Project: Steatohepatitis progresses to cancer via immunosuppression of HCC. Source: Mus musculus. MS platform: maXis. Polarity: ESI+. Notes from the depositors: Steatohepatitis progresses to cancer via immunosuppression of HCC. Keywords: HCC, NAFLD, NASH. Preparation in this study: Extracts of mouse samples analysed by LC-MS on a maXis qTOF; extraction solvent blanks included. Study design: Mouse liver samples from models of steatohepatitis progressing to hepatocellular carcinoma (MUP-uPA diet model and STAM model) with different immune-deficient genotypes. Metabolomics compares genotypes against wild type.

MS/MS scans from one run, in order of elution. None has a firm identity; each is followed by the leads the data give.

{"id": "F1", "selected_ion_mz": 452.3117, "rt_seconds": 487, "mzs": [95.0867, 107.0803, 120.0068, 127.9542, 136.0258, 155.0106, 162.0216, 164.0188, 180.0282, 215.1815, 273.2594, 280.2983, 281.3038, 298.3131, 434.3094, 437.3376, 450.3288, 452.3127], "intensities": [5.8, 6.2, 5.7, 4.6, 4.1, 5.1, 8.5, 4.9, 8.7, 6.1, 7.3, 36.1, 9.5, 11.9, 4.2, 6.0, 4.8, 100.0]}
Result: Tentative composition C22H47NO6P+. A better scan would help confirm this.

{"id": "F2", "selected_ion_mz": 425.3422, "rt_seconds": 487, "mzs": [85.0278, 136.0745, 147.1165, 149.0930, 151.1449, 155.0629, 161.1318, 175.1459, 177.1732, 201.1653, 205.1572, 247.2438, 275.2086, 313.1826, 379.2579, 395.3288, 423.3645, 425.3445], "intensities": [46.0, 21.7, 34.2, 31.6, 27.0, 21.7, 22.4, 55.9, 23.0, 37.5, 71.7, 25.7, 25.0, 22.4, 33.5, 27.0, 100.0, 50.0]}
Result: By mass alone: 161.1318 C12H17+, 147.1165 C11H15+, 85.0278 C4H5O2+.

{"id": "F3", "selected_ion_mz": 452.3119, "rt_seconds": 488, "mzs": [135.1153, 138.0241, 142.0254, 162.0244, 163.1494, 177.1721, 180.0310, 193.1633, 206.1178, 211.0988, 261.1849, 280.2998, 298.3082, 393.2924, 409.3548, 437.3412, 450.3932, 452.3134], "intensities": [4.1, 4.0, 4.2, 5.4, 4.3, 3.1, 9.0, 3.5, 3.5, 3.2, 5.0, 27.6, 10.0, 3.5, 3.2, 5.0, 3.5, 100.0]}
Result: Tentative composition C22H47NO6P+. A better scan would help confirm this.

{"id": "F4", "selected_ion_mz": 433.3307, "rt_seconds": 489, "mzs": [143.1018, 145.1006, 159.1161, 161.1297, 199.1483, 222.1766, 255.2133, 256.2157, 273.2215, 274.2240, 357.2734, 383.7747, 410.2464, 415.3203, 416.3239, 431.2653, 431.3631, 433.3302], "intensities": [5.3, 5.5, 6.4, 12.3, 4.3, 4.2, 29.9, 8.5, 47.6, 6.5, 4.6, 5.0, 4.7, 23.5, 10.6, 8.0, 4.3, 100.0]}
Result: Ion formula C27H45O4+; adduct and structure open.

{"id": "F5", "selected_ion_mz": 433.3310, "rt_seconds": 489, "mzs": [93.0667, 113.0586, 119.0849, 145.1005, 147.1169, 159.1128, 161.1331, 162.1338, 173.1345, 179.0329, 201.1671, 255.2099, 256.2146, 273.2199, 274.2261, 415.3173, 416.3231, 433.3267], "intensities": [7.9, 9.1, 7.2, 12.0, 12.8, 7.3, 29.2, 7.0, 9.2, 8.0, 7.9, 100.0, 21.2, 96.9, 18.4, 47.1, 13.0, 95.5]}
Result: By mass alone: 159.1128 C7H15N2O2+, 147.1169 C11H15+, 145.1005 C11H13+, 119.0849 C9H11+.

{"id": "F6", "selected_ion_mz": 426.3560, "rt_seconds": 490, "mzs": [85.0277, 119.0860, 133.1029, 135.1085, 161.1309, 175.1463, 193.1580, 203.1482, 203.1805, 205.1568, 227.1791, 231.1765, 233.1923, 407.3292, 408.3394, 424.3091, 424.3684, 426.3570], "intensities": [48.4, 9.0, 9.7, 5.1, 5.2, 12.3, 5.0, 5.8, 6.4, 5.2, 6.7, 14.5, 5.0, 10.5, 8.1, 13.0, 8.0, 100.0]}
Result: Tentative composition C25H48NO4+. A better scan would help confirm this.

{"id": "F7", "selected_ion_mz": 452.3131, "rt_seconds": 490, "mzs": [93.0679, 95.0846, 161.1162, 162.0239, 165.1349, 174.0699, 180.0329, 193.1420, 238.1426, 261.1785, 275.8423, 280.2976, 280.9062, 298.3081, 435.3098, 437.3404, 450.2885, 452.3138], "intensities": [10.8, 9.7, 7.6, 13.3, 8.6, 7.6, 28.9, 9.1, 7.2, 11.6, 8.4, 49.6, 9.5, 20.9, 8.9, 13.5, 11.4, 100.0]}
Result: Tentative composition C22H47NO6P+. A better scan would help confirm this.

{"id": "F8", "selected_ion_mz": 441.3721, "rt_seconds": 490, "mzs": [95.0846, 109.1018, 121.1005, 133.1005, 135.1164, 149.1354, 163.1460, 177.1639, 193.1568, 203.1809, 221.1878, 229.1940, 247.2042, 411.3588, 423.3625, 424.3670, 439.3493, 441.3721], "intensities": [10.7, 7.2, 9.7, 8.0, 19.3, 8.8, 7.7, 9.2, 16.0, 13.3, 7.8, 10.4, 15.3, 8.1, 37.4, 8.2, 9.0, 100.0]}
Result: Ion formula C30H49O2+; adduct and structure open. A better scan would help confirm this.

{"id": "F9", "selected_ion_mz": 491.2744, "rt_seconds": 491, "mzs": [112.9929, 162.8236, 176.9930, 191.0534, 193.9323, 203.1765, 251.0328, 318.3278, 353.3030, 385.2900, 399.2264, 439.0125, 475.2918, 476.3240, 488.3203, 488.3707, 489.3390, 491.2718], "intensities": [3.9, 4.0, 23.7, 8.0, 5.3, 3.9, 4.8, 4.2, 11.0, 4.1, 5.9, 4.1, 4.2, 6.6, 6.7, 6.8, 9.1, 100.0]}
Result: Ion formula C22H45NaO8P+; adduct and structure open. A better scan would help confirm this.

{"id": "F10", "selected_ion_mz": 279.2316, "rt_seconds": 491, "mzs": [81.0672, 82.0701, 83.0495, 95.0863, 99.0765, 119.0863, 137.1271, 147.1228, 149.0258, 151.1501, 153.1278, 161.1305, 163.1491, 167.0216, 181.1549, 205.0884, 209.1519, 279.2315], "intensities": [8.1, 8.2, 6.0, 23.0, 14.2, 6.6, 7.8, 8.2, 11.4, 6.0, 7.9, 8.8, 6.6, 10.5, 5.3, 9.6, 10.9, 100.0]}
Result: Ion formula C18H31O2+; adduct and structure open.

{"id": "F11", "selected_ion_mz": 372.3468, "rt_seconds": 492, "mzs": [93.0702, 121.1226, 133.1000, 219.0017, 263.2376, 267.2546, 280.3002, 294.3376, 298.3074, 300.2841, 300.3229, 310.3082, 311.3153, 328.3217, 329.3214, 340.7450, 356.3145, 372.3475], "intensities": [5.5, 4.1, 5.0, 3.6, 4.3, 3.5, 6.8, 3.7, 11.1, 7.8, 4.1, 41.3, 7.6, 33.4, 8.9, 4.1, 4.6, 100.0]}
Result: Tentative composition C22H46NO3+.

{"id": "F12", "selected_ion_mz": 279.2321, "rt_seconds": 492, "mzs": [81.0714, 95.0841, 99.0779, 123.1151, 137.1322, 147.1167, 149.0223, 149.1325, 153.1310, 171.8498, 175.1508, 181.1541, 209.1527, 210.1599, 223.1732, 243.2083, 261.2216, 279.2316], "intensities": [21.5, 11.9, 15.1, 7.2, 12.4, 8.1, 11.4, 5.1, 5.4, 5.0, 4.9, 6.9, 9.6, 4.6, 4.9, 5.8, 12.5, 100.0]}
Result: Ion formula C18H31O2+; adduct and structure open.

{"id": "F13", "selected_ion_mz": 297.2422, "rt_seconds": 493, "mzs": [81.0691, 99.0793, 147.1167, 163.1461, 181.1573, 261.2193, 275.1808, 278.2411, 279.2320, 280.2347, 297.2434], "intensities": [4.7, 16.7, 8.8, 6.4, 4.9, 10.1, 4.1, 4.2, 100.0, 18.6, 26.5], "annotation": ["C6H9+", "", "C11H15+", "", "", "", "", "", "C18H31O2+ loss of H2O", "", "precursor"]}
Result: Ion formula C18H33O3+; adduct and structure open. A better scan would help confirm this.

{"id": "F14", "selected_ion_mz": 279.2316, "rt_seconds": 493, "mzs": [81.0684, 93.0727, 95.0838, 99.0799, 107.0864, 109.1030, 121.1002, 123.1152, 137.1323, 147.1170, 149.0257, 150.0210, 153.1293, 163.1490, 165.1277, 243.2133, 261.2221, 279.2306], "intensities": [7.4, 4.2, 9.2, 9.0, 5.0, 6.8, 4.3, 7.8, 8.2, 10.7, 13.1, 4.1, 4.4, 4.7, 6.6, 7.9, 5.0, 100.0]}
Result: Ion formula C18H31O2+; adduct and structure open.

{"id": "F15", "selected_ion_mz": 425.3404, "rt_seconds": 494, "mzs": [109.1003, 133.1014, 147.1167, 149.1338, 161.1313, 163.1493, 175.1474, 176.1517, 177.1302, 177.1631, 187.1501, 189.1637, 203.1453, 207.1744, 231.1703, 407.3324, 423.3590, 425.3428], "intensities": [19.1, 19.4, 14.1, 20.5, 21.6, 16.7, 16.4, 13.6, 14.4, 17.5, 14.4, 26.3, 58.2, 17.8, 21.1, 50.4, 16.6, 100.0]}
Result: Tentative composition C29H45O2+. A better scan would help confirm this.

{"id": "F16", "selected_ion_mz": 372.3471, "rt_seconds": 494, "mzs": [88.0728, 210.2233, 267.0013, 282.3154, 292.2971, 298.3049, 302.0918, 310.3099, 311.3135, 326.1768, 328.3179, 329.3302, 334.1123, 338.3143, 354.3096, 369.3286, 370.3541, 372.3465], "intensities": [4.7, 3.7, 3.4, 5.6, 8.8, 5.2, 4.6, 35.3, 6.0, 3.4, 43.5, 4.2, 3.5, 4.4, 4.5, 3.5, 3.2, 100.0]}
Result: Tentative composition C22H46NO3+.

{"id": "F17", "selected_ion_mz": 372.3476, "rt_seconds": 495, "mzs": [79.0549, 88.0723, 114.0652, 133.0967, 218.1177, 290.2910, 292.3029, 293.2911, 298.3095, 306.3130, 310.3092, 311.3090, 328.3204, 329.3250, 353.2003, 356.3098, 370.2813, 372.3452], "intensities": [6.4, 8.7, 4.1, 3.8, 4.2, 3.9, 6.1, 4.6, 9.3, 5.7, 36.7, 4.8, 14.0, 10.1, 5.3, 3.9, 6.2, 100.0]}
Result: Tentative composition C22H46NO3+.

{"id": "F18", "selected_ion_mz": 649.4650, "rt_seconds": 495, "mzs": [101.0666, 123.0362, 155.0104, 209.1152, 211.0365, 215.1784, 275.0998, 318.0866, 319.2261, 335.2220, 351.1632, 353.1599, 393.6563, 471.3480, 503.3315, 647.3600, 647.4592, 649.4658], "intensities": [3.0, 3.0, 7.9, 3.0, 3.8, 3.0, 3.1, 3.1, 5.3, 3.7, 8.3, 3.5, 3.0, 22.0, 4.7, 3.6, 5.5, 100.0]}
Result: Tentative composition C36H66NaO8+. This ion alone may not settle the call.

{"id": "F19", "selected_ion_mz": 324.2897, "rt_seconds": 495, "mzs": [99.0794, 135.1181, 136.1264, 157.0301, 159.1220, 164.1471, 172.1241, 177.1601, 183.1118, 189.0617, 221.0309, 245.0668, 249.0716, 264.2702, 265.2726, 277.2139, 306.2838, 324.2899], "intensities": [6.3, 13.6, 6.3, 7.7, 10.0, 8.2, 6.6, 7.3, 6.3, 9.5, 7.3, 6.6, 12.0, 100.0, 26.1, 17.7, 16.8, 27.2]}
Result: Ion formula C20H38NO2+; adduct and structure open.

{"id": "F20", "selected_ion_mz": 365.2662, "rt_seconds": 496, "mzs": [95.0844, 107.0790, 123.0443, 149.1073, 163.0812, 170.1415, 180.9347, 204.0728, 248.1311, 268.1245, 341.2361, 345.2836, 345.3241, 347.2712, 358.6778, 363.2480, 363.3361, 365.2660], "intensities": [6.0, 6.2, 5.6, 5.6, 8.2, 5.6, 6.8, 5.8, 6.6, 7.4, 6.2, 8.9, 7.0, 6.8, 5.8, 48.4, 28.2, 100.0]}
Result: Tentative composition C20H38NaO4+. This ion alone may not settle the call.

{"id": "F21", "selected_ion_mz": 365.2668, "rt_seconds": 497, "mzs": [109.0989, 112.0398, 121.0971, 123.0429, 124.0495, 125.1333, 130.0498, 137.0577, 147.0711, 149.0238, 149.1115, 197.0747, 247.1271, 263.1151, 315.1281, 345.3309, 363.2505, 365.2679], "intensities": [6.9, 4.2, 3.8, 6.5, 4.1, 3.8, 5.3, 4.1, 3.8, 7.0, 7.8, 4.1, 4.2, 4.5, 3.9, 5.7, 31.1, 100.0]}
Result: By mass alone: 130.0498 C5H8NO3+, 121.0971 C4H13N2O2+.

{"id": "F22", "selected_ion_mz": 526.3138, "rt_seconds": 498, "mzs": [88.0387, 98.9844, 106.0488, 155.0118, 173.0203, 184.0726, 260.0543, 341.3049, 342.3053, 354.2993, 421.2709, 422.2786, 508.3052, 524.3708, 526.3149], "intensities": [8.9, 4.8, 23.5, 5.9, 7.2, 37.7, 4.1, 100.0, 21.1, 6.6, 17.5, 4.7, 19.2, 24.5, 37.1], "annotation": ["C3H6NO2+", "H4O4P+", "C3H8NO3+", "", "C3H10O6P+", "C5H15NO4P+", "", "C21H41O3+", "", "C21H40NO3+", "C21H42O6P+", "", "", "", "precursor"]}
Result: Probably LPS 18:0, C24H48NO9P, as [M+H]+.

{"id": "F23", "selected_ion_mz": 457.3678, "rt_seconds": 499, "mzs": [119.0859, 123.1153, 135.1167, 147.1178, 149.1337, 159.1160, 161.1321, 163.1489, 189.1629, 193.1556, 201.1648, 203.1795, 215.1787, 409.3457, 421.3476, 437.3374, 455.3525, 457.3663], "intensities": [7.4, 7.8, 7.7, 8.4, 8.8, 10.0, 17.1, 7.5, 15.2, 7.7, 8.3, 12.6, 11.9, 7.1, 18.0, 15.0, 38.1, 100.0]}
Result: Ion C30H49O3+, likely [M+H]+ of C30H48O3; structure open.

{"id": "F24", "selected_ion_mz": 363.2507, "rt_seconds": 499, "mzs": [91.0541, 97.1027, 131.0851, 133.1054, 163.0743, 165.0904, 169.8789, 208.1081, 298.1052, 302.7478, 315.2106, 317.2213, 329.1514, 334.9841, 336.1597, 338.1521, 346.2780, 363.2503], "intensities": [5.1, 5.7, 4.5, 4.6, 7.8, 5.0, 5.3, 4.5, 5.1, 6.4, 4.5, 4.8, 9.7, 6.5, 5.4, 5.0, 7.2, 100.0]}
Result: Tentative composition C20H36NaO4+. A better scan would help confirm this.

{"id": "F25", "selected_ion_mz": 526.3132, "rt_seconds": 500, "mzs": [88.0384, 106.0492, 155.0113, 173.0190, 184.0721, 260.0548, 341.3043, 342.3099, 354.3002, 421.2697, 422.2726, 508.3032, 509.3016, 524.3690, 526.3127], "intensities": [13.2, 24.6, 5.8, 6.0, 23.8, 5.1, 100.0, 21.4, 13.1, 22.8, 8.0, 22.9, 4.4, 29.3, 47.5], "annotation": ["C3H6NO2+", "C3H8NO3+", "", "", "C9H12O4+•", "", "C21H41O3+", "", "C21H40NO3+", "C21H42O6P+", "", "C24H47NO8P+ loss of H2O", "", "", "precursor"]}
Result: Probably LPS 18:0, C24H48NO9P, as [M+H]+.
